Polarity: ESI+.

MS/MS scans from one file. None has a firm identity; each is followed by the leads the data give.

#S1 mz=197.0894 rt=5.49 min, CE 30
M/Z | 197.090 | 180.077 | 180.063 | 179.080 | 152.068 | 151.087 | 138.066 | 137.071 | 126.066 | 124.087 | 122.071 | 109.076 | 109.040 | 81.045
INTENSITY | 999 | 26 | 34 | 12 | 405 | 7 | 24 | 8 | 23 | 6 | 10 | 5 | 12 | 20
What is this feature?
Losses from the precursor: CH3NO to 152.068. Ion C7H14N2NaO3+, likely [M+Na]+ of C7H14N2O3; structure open. Class: Carboxylic acids and derivatives. This scan alone may not settle the call.
Chance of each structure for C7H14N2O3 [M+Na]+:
0.22 N-epsilon-Formyl-L-lysine, NC(CCCCNC=O)C(=O)O
0.78 something else

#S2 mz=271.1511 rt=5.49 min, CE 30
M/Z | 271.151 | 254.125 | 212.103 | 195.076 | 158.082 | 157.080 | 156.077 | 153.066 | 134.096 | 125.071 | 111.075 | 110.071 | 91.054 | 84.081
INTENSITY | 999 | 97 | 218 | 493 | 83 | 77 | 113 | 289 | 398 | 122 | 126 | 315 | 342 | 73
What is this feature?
Losses from the precursor: NH3 to 254.125. Fragments with one fitting formula: 134.096 C9H12N+, 110.071 C5H8N3+, 91.054 C7H7+. Commonly read as 110.071 (histidine immonium), 91.054 (benzyl or tropylium), though other structures fit. No confident formula. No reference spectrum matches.

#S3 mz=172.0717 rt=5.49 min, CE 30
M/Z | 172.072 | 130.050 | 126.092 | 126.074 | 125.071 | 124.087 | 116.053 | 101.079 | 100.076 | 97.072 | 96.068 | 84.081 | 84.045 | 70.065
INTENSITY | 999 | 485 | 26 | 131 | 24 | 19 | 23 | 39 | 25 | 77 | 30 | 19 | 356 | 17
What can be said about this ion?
Fragments with one fitting formula: 130.050 C5H8NO3+, 100.076 C5H10NO+, 84.045 C4H6NO+. Commonly read as 84.045 (glutamate or glutamine fragment), though other structures fit. Formula candidates: C6H10N3O3+ 0.87. The first would be C6H9N3O3 as [M+H]+. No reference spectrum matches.

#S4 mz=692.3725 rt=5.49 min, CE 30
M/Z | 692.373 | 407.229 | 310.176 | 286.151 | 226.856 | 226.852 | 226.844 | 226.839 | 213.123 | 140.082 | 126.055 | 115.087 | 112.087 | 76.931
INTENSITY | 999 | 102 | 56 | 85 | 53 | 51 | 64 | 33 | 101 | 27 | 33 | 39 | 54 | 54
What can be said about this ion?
Fragments with one fitting formula: 126.055 C6H8NO2+, 115.087 C5H11N2O+, 112.087 C5H10N3+. No confident formula. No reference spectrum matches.

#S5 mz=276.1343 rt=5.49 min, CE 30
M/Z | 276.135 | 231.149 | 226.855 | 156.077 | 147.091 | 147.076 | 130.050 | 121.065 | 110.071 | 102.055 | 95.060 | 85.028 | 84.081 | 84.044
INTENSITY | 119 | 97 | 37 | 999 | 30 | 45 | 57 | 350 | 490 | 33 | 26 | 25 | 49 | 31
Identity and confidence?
Fragments with one fitting formula: 156.077 C6H10N3O2+, 121.065 C8H9O+, 110.071 C5H8N3+. Commonly read as 110.071 (histidine immonium), though other structures fit. Formula candidates: C14H18N3O3+ 0.90. The first would be C14H17N3O3 as [M+H]+. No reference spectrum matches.

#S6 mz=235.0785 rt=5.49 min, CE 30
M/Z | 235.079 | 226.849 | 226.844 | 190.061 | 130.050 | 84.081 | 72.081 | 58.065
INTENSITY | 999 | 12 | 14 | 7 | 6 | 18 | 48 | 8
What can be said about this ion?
Fragments with one fitting formula: 84.081 C5H10N+, 72.081 C4H10N+, 58.065 C3H8N+. Commonly read as 84.081 (lysine or pipecolate immonium), though other structures fit. No confident formula. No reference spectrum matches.

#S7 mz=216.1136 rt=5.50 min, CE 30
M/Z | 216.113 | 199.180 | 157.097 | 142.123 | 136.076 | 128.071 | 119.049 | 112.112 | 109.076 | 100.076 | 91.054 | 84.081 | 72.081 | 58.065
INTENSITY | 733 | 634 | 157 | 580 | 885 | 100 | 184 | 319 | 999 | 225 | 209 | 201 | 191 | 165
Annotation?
Fragments with one fitting formula: 142.123 C8H16NO+, 136.076 C8H10NO+, 109.076 C6H9N2+. Commonly read as 136.076 (tyrosine immonium), though other structures fit. No confident formula. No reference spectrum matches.

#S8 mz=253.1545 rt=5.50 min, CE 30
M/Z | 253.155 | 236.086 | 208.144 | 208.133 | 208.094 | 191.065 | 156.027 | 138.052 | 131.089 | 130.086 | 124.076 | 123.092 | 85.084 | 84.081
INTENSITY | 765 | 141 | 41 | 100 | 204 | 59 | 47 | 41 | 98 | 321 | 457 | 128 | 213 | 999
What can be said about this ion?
Fragments with one fitting formula: 130.086 C6H12NO2+, 124.076 C7H10NO+, 84.081 C5H10N+. Commonly read as 84.081 (lysine or pipecolate immonium), though other structures fit. Formula candidates: C13H21N2O3+ 0.33. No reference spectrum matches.

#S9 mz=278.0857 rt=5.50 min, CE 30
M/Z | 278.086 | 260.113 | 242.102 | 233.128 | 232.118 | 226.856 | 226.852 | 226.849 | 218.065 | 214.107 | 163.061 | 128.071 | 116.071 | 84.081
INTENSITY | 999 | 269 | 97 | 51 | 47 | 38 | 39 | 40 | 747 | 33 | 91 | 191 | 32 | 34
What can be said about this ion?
Losses from the precursor: C2H4O2 to 218.065. Assigned ions: 218.065 C7H9N5NaO2+, 163.061 C7H7N4O+, 128.071 C6H10NO2+, 116.071 C5H10NO2+, 84.081 C5H10N+. Ion C9H13N5NaO4+, likely [M+Na]+ of C9H13N5O4; structure open.
Chance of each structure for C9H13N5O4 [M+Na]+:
0.08 7,8-Dihydroneopterin, N=c1nc(O)c2c([nH]1)NCC(C(O)C(O)CO)=N2
0.03 Nc1nc2c(c(=O)[nH]1)NCC(C(O)C(O)CO)=N2
0.89 something else

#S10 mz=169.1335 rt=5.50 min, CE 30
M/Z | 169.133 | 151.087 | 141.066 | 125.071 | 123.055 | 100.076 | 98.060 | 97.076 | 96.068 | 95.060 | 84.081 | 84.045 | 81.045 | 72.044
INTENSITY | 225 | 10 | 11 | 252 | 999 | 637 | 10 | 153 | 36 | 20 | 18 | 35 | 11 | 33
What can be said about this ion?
Assigned ions: 125.071 C6H9N2O+, 100.076 C5H10NO+. Ion formula C9H17N2O+; adduct and structure open. Possibly formed in the source.

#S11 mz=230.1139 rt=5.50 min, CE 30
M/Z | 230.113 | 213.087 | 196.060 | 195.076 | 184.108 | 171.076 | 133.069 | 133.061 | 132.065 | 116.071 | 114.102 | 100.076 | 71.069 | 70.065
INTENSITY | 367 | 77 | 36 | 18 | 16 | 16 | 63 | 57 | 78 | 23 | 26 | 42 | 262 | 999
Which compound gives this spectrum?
Tentatively prolylasparagine, NC(=O)CC(NC(=O)C1CCCN1)C(=O)O or a related isomer (C9H15N3O4, [M+H]+). Class: Peptidomimetics.
Chance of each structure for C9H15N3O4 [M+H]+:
0.66 prolylasparagine, NC(=O)CC(NC(=O)C1CCCN1)C(=O)O
0.34 something else

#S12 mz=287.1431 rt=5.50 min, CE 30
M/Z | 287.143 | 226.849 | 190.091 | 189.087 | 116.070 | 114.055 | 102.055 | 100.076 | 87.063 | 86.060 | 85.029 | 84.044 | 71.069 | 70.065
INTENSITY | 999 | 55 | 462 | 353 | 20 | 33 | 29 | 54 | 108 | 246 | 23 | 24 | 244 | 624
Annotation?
Ion C12H20N3O5+, likely [M+H]+ of C12H19N3O5; structure open. Class: Carboxylic acids and derivatives. The selected precursor is its M+1 isotope peak.

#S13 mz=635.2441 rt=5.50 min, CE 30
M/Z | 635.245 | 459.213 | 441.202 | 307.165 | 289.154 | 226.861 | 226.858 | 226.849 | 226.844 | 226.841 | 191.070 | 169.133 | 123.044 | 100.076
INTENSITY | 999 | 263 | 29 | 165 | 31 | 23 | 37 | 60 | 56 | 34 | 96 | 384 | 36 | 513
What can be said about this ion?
Losses from the precursor: C6H8O6 to 459.213. Fragments with one fitting formula: 169.133 C9H17N2O+, 123.044 C7H7O2+, 100.076 C5H10NO+. Formula candidates: C30H39N2O13+ 0.28. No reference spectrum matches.

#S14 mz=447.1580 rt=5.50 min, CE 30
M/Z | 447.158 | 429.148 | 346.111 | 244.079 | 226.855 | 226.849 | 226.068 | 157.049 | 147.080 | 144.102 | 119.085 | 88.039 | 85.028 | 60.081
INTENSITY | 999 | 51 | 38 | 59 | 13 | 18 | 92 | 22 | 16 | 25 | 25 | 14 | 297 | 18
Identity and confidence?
Losses from the precursor: H2O to 429.148, C8H13NO5 to 244.079. Ion C16H28N2NaO11+, likely [M+Na]+ of C16H28N2O11; structure open. Class: Organooxygen compounds.
Chance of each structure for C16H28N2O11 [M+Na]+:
0.32 NAGOS-2, CC(=O)NC1C(O)OC(CO)C(OC2OC(CO)C(O)C(O)C2NC(C)=O)C1O
0.10 CC(=O)NC1C(O)OC(COC2OC(CO)C(O)C(O)C2NC(C)=O)C(O)C1O
0.09 CC(=O)NC1C(O)OC(CO)C(OC2C(CO)OC(O)C(NC(C)=O)C2O)C1O
0.04 N-Acetylgalactosaminyl-1-4-N-acetylglucosamine, CC(=O)NC(C=O)C(O)C(OC1OC(CO)C(O)C(O)C1NC(C)=O)C(O)CO
0.03 GlcpNAc-(1->3)-GalpNAc, CC(=O)NC1C(OC2C(O)C(CO)OC(O)C2NC(C)=O)OC(CO)C(O)C1O
0.42 something else

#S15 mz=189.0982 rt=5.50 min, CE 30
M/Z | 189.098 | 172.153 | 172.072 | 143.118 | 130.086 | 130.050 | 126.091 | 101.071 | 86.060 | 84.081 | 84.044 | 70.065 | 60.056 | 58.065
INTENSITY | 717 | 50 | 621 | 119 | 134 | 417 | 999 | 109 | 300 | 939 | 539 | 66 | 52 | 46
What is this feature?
Losses from the precursor: NH3 to 172.072. Ion C6H13N4O3+, likely [M+H]+ of C6H12N4O3; structure open. Class: Carboxylic acids and derivatives.

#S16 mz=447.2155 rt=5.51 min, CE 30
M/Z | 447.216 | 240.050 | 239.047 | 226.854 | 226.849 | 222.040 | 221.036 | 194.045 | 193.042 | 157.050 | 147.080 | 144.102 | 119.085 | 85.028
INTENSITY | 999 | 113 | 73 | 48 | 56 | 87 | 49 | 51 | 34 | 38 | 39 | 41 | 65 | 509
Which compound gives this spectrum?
Fragments with one fitting formula: 144.102 C7H14NO2+, 119.085 C9H11+, 85.028 C4H5O2+. No confident formula. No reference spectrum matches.

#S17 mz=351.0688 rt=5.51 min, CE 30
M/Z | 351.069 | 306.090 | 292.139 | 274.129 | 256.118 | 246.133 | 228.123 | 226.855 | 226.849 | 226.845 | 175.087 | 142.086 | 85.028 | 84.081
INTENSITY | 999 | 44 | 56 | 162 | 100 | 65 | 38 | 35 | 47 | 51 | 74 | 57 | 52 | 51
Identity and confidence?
Fragments with one fitting formula: 142.086 C7H12NO2+, 85.028 C4H5O2+, 84.081 C5H10N+. Commonly read as 84.081 (lysine or pipecolate immonium), though other structures fit. No confident formula. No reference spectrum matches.

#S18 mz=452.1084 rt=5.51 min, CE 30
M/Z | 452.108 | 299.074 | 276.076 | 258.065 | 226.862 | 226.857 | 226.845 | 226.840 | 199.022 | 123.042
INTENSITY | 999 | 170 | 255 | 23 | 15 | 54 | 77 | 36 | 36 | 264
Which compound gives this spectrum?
Losses from the precursor: C6H8O6 to 276.076. Ion C19H24ClNNaO8+, likely [M+Na]+ of C19H24ClNO8; structure open. Class: Organooxygen compounds. This ion alone may not settle the call.

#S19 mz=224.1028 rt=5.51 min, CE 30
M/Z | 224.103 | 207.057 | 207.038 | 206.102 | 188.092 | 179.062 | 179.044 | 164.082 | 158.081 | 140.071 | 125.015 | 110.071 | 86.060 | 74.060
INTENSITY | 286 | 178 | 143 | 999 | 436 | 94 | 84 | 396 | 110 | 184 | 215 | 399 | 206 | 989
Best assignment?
Losses from the precursor: C2H4O2 to 164.082. Ion formula C10H14N3O3+; adduct and structure open. This ion alone may not settle the call.

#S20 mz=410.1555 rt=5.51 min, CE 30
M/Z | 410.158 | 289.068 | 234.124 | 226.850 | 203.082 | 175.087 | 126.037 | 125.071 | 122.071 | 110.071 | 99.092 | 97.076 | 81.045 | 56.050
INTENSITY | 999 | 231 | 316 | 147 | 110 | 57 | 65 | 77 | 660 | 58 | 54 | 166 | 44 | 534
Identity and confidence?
Losses from the precursor: C6H8O6 to 234.124. Fragments with one fitting formula: 122.071 C6H8N3+, 97.076 C5H9N2+, 56.050 C3H6N+. No confident formula. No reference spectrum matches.

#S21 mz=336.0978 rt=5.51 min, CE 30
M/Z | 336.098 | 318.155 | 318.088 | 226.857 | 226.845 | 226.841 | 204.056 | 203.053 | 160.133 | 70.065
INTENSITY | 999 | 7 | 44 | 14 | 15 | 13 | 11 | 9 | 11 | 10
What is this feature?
Losses from the precursor: H2O to 318.088, C5H8O4 to 204.056. Fragments with one fitting formula: 160.133 C8H18NO2+, 70.065 C4H8N+. Commonly read as 70.065 (proline immonium), though other structures fit. No confident formula. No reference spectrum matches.

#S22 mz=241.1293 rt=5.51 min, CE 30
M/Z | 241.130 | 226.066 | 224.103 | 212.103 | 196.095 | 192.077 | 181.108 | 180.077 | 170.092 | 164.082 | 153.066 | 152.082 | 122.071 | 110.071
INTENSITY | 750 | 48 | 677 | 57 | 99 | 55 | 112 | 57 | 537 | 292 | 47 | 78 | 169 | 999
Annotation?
Losses from the precursor: NH3 to 224.103, C2H4O2 to 181.108. Fragment formulas: 224.103 C10H14N3O3+, 170.092 C7H12N3O2+, 164.082 C8H10N3O+, 110.071 C5H8N3+. Tentatively COC(=O)C(Cc1cnc[nH]1)NC(=O)CCN or a related isomer (C10H16N4O3, [M+H]+). Class: Peptidomimetics.
Chance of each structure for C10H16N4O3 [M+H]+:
0.38 COC(=O)C(Cc1cnc[nH]1)NC(=O)CCN
0.62 something else

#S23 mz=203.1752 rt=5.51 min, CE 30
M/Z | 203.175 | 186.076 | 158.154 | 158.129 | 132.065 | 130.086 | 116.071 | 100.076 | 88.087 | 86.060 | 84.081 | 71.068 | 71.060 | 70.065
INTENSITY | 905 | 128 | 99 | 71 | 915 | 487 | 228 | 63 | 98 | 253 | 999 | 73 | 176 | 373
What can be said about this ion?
Fragment formulas: 130.086 C6H12NO2+, 116.071 C5H10NO2+, 86.060 C4H8NO+, 84.081 C5H10N+, 71.060 C3H7N2+, 70.065 C4H8N+. Best ion formula, uncertain: C10H23N2O2+. Class: Carboxylic acids and derivatives.

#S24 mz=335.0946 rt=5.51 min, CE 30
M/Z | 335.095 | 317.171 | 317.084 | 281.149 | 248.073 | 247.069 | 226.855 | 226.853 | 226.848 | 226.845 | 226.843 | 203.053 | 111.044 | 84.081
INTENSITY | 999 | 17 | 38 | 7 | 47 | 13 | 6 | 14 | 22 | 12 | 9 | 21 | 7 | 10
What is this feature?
Losses from the precursor: H2O to 317.084, C5H8O4 to 203.053. Fragments with one fitting formula: 111.044 C6H7O2+, 84.081 C5H10N+. Commonly read as 84.081 (lysine or pipecolate immonium), though other structures fit. No confident formula. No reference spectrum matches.

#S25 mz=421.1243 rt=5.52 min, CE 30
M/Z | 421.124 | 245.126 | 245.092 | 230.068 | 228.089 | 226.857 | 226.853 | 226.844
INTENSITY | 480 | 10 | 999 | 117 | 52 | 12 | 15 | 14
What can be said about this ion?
Losses from the precursor: C6H8O6 to 245.092. Best ion formula, uncertain: C19H21N2O9+.

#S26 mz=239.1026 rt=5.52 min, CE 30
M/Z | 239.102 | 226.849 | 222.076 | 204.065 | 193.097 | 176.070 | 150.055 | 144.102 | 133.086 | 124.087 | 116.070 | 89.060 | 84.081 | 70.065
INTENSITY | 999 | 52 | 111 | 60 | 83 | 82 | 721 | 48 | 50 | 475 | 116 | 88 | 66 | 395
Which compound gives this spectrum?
Losses from the precursor: NH3 to 222.076, CH2O2 to 193.097. Fragments: 222.076 C11H12NO4+, 150.055 C8H8NO2+, 116.070 C5H10NO2+, 70.065 C4H8N+. Ion C11H15N2O4+, likely [M+H]+ of C11H14N2O4; structure open.
Chance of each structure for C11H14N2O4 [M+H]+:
0.13 4-AHCP, NC(CC1=CCCCc2o[nH]c(=O)c21)C(=O)O
0.05 3-hydroxy-4-methyl-kynurenine, Cc1ccc(C(=O)CC(N)C(=O)O)c(N)c1O
0.82 something else

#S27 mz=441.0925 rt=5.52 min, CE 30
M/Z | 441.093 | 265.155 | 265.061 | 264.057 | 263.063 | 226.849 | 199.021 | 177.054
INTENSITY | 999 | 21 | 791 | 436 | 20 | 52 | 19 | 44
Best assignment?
Losses from the precursor: C6H8O6 to 265.061. Formula candidates: C21H17N2O9+ 0.67. The first would be C21H16N2O9 as [M+H]+. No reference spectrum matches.

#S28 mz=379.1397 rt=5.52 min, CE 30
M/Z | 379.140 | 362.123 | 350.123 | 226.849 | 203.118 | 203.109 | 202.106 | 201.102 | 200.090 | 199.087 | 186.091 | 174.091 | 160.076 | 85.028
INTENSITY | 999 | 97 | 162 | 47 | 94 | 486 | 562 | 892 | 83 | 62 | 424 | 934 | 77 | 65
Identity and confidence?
Formula candidates: C20H19N4O4+ 0.63. The first would be C20H18N4O4 as [M+H]+. Under C20H19N4O4+: fragment formulas: 201.102 C12H13N2O+, 186.091 C12H12NO+, 174.091 C11H12NO+. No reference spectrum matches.

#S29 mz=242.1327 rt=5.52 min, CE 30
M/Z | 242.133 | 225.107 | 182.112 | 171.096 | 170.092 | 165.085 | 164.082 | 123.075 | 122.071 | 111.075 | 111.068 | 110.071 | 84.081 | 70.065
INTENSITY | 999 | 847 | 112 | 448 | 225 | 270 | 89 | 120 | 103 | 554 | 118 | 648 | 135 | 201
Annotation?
Losses from the precursor: NH3 to 225.107, C2H4O2 to 182.112. Ion formula C10H17N4O3+; adduct and structure open. The selected precursor is its M+1 isotope peak.
